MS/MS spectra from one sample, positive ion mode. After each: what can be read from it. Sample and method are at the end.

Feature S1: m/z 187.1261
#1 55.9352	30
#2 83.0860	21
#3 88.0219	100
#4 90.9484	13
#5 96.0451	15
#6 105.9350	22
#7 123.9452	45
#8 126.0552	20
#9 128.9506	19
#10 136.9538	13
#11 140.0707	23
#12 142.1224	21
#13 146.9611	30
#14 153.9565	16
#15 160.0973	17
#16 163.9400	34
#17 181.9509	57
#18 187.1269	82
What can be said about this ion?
Tentative composition C9H19N2S+. This spectrum alone may not be enough to confirm it. Much of the strong signal is not assigned to this ion. The spectrum may be mixed. RT = 5.3 min Collision energy 30.

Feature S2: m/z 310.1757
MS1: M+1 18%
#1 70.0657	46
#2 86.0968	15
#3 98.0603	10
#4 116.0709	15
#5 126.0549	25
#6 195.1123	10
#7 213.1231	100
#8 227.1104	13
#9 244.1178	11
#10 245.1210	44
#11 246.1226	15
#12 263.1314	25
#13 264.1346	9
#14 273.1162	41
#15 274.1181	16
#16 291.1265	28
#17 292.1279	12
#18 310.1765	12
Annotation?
Likely Pro-Pro-Pro, O=C(O)C1CCCN1C(=O)C1CCCN1C(=O)C1CCCN1 or a close isomer (C15H23N3O4, [M+H]+). RT = 5.3 min Collision energy 30.
Chance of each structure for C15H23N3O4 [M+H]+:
  Pro-Pro-Pro, O=C(O)C1CCCN1C(=O)C1CCCN1C(=O)C1CCCN1 0.73
  none of these 0.27
Assigned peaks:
  70.0657: C4H8N+
  86.0968: C5H12N+
  98.0603: C5H8NO+
  116.0709: C5H10NO2+
  126.0549: C6H8NO2+
  195.1123: C10H15N2O2+
  213.1231: C10H17N2O3+ loss of C5H7NO
  310.1765: C15H24N3O4+ (precursor)

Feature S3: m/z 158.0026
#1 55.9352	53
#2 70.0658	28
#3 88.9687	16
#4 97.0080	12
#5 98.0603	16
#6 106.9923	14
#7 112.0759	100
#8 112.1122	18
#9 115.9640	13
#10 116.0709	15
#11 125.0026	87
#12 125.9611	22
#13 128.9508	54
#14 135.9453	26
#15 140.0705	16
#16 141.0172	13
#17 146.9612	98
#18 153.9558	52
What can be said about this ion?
Reads as iron adduct ion (FeC5H10O2+). The spectrum may be mixed. RT = 5.3 min Collision energy 30.

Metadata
Organism: Mus musculus
MS platform: Thermo Q Exactive Orbitrap
Study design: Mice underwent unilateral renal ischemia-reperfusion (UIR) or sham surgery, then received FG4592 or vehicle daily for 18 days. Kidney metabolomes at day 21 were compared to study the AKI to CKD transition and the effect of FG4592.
This injection: strain: C57BL/6; method: positive mode; material: kidney; treatment: unilateral ischemia-reperfusion (UIR); time: day 21 after surgery
Data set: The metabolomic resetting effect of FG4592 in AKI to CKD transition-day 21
